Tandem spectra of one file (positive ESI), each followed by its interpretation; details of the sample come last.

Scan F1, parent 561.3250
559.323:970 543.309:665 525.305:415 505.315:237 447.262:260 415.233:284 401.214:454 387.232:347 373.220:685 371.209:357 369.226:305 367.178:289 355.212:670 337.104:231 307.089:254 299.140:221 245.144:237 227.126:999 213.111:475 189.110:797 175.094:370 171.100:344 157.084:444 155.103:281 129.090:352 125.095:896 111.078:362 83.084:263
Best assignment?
Tentative composition C28H49O11+. tR 327 s.
Annotated peaks: 83.084: C6H11+; 125.095: C8H13O+; 129.090: C7H13O2+; 189.110: C9H17O4+; 213.111: C11H17O4+; 227.126: C12H19O4+; 355.212: C19H31O6+; 369.226: C20H33O6+; 371.209: C19H31O7+; 373.220: C19H33O7+; 401.214: C20H33O8+; 415.233: C21H35O8+; 447.262: C22H39O9+; 525.305: C28H45O9+ (2 H2O lost)

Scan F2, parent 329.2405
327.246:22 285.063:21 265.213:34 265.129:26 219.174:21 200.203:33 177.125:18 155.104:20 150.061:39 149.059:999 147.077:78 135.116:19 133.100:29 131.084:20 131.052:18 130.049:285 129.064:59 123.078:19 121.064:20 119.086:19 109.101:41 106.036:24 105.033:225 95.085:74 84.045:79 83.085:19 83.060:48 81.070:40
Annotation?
Tentatively 5-amino-2-(dodecanoylamino)-5-oxopentanoic acid, CCCCCCCCCCCC(=O)NC(CCC(N)=O)C(=O)O or a related isomer (C17H32N2O4, [M+H]+). tR 327 s.
Possible structures for C17H32N2O4 [M+H]+ (probability): 0.52 5-amino-2-(dodecanoylamino)-5-oxopentanoic acid, CCCCCCCCCCCC(=O)NC(CCC(N)=O)C(=O)O; 0.48 none of these
Annotated peaks: 81.070: C6H9+; 83.060: C4H7N2+; 84.045: C4H6NO+; 95.085: C7H11+; 105.033: C7H5O+; 109.101: C8H13+; 129.064: C5H9N2O2+; 130.049: C5H8NO3+; 147.077: C5H11N2O3+; 149.059: C9H9O2+

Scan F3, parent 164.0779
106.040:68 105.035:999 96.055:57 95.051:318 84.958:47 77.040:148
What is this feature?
Ion formula C10H11O2+; adduct and structure open. What was isolated is the M+1 isotope of that ion. tR 299 s.

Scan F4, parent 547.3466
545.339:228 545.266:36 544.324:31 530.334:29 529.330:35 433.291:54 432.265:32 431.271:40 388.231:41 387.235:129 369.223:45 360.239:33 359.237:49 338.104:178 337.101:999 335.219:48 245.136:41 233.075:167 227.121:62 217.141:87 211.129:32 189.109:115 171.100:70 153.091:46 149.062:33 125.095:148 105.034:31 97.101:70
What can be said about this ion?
Tentative composition C28H51O10+. This scan alone may not settle the call. Much of the strong signal is not assigned to this ion. tR 332 s.

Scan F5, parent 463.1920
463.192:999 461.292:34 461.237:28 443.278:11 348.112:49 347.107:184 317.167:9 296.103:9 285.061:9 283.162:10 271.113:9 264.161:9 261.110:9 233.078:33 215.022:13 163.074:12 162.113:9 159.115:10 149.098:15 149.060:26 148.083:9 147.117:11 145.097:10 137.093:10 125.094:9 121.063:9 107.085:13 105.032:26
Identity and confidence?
Tentative composition C22H32NaO9+. This scan alone may not settle the call. tR 314 s.
Annotated peaks: 137.093: C7H14NaO+; 147.117: C11H15+; 149.060: C9H9O2+; 149.098: C10H13O+; 233.078: C11H14NaO4+; 271.113: C11H20NaO6+; 347.107: C16H20NaO7+; 463.192: precursor

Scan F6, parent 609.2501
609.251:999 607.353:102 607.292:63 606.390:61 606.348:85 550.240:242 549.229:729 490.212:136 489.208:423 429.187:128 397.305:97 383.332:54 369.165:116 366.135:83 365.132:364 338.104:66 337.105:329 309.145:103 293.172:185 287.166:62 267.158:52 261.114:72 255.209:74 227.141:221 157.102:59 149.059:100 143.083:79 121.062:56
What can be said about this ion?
Ion C28H42NaO13+, likely [M+Na]+ of C28H42O13; structure open. This scan alone may not settle the call. tR 312 s.
Annotated peaks: 121.062: C6H10NaO+; 157.102: C12H13+; 261.114: C15H17O4+; 287.166: C18H23O3+; 365.132: C11H25O13+; 369.165: C20H26NaO5+; 429.187: C22H30NaO7+; 549.229: C26H38NaO11+ (C2H4O2 lost); 609.251: precursor

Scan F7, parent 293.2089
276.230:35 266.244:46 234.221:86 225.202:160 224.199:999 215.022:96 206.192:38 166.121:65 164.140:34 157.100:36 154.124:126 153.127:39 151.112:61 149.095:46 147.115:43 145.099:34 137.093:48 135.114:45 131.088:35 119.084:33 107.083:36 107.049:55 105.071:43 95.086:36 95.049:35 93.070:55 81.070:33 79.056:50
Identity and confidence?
Ion formula C18H29O3+; adduct and structure open. This scan alone may not settle the call. Much of the strong signal is not assigned to this ion. tR 322 s.

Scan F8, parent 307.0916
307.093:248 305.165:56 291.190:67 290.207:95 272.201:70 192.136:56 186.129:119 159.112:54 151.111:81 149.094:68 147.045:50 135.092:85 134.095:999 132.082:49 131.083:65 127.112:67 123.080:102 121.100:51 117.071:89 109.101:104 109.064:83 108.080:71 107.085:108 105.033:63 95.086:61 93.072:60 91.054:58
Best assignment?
Tentative composition C17H16NaO4+. This ion alone may not settle the call. tR 328 s.

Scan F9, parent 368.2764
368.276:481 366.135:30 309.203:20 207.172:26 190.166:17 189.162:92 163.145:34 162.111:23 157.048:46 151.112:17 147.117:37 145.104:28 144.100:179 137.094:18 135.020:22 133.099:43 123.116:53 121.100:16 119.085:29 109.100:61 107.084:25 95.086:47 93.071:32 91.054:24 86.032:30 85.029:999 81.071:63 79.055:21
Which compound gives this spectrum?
Ion formula C21H38NO4+; adduct and structure open. This scan alone may not settle the call. tR 333 s.
Annotated peaks: 81.071: C6H9+; 85.029: C4H5O2+; 95.086: C7H11+; 109.100: C8H13+; 123.116: C9H15+; 144.100: C7H14NO2+; 157.048: C7H9O4+; 189.162: C14H21+; 368.276: precursor

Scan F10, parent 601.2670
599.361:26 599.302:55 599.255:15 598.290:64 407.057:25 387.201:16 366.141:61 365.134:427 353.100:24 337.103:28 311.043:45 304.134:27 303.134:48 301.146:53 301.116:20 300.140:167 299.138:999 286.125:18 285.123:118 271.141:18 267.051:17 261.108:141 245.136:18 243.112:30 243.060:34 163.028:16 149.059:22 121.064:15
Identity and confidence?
Ion C33H37N4O7+, likely [M+H]+ of C33H36N4O7; structure open. tR 301 s.
Annotated peaks: 261.108: C10H17N2O6+; 365.134: C17H21N2O7+

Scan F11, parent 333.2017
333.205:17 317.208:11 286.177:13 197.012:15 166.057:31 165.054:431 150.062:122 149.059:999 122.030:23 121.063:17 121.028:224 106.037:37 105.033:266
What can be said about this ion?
Tentative composition C18H30NaO4+. This ion alone may not settle the call. tR 308 s.

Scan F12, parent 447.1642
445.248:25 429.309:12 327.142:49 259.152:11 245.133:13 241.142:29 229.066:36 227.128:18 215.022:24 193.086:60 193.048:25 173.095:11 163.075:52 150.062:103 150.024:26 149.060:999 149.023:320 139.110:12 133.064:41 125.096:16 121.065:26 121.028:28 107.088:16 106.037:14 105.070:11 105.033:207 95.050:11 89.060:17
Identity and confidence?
Tentative composition C23H27O9+. tR 302 s.
Possible structures for C23H26O9 [M+H]+ (probability): 0.13 O=C(OCCOCCOCCOCCOC(=O)c1ccccc1C(=O)O)c1ccccc1 (in silico); 0.06 O=C(OCCOCCOC(=O)c1ccccc1C(=O)OCCOCCO)c1ccccc1 (in silico); 0.81 none of these
Annotated peaks: 105.033: C7H5O+; 133.064: C9H9O+; 149.023: C8H5O3+; 149.060: C9H9O2+; 163.075: C10H11O2+; 193.086: C11H13O3+; 327.142: C16H23O7+

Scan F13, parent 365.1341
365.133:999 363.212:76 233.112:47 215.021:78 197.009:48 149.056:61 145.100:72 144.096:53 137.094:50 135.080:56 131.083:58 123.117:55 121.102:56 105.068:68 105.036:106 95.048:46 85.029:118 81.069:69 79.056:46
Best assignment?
Tentatively Di(propylene glycol) dibenzoate, CC(COCC(C)OC(=O)c1ccccc1)OC(=O)c1ccccc1 or a related isomer (C20H22O5, [M+Na]+). This scan alone may not settle the call. tR 318 s.
Possible structures for C20H22O5 [M+Na]+ (probability): 0.10 Di(propylene glycol) dibenzoate, CC(COCC(C)OC(=O)c1ccccc1)OC(=O)c1ccccc1; 0.05 3-(3-benzoyloxypropoxy)propyl benzoate, O=C(OCCCOCCCOC(=O)c1ccccc1)c1ccccc1; 0.04 2-(2-benzoyloxypropoxy)propyl benzoate, CC(COC(=O)c1ccccc1)OCC(C)OC(=O)c1ccccc1; 0.03 [2-(benzoyloxymethyl)-2-(hydroxymethyl)butyl] benzoate, CCC(CO)(COC(=O)c1ccccc1)COC(=O)c1ccccc1; 0.78 none of these
Annotated peaks: 85.029: C4H5O2+; 121.102: C9H13+; 123.117: C9H15+; 137.094: C7H14NaO+; 149.056: C7H10NaO2+; 233.112: C12H18NaO3+; 365.133: precursor

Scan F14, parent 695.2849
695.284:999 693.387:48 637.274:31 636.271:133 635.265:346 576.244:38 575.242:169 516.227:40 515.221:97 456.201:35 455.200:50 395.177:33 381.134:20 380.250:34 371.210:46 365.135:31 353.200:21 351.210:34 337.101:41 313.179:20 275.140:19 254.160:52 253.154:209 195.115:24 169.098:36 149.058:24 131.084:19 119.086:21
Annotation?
Tentative composition C32H48NaO15+. tR 323 s.
Annotated peaks: 119.086: C9H11+; 149.058: C7H10NaO2+; 253.154: C16H22NaO+; 275.140: C18H20NaO+; 353.200: C19H29O6+; 371.210: C19H31O7+; 455.200: C24H32NaO7+; 515.221: C26H36NaO9+; 575.242: C28H40NaO11+; 635.265: C30H44NaO13+ (C2H4O2 lost); 695.284: precursor

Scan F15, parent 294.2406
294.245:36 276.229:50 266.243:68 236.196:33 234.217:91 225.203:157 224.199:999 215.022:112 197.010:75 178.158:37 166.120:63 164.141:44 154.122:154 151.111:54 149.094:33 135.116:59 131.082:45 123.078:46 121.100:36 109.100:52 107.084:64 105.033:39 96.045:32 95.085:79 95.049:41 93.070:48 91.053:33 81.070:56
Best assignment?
Candidate ion formulas, none certain: C18H32NO2+ (55% of fragment height). Under C18H32NO2+: assigned ions: 224.199 C14H26NO+, 154.122 C9H16NO+, 151.111 C10H15O+, 135.116 C10H15+, 109.100 C8H13+, 107.084 C8H11+, 95.085 C7H11+, 95.049 C6H7O+, 93.070 C7H9+, 81.070 C6H9+. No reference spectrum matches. tR 323 s.

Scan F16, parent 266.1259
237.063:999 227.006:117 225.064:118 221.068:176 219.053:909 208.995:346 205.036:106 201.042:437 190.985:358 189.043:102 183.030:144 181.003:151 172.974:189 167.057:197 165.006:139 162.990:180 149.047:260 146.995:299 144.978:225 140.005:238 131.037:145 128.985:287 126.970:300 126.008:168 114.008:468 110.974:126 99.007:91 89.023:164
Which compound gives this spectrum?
Neutral losses: C2H7N to 221.068. Small ions: 89.023 C3H5O3+. No confident formula. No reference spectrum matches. tR 318 s.

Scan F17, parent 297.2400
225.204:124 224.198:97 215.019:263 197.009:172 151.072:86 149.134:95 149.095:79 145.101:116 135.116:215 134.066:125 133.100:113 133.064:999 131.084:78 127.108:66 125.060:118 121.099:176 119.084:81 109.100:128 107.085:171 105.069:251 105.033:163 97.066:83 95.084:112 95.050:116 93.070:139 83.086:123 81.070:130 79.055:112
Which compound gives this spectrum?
Ion formula C18H33O3+; adduct and structure open. This scan alone may not settle the call. tR 324 s.
Annotated peaks: 79.055: C6H7+; 81.070: C6H9+; 83.086: C6H11+; 93.070: C7H9+; 95.050: C6H7O+; 97.066: C6H9O+; 105.033: C7H5O+; 105.069: C8H9+; 107.085: C8H11+; 109.100: C8H13+; 119.084: C9H11+; 125.060: C7H9O2+; 133.064: C9H9O+; 133.100: C10H13+; 135.116: C10H15+; 145.101: C11H13+; 149.095: C10H13O+; 149.134: C11H17+

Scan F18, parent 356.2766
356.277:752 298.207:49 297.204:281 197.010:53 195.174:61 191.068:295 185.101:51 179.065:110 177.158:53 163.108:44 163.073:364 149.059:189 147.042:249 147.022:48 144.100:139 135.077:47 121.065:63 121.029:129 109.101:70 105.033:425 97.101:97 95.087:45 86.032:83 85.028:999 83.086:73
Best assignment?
Tentative composition C18H39NNaO4+. This ion alone may not settle the call. tR 333 s.
Annotated peaks: 83.086: C6H11+; 85.028: C4H5O2+; 95.087: C7H11+; 97.101: C7H13+; 109.101: C8H13+; 121.065: C8H9O+; 297.204: C15H30NaO4+ (C3H9N lost); 356.277: precursor

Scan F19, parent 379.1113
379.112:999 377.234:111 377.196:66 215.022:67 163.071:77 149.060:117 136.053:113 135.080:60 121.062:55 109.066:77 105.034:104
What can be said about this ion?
Tentative composition C20H20NaO6+. This scan alone may not settle the call. tR 331 s.
Annotated peaks: 105.034: C7H5O+; 109.066: C7H9O+; 121.062: C6H10NaO+; 135.080: C9H11O+; 149.060: C9H9O2+; 163.071: C8H12NaO2+; 379.112: precursor

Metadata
Source: Homo sapiens
Instrument: maXis
Preparation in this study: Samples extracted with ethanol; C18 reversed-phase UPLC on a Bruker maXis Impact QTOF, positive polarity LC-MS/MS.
Material: feces
Clinical group: healthy late preterm infant
Method: C18 RP-UPLC maXis Impact positive mode
Keywords: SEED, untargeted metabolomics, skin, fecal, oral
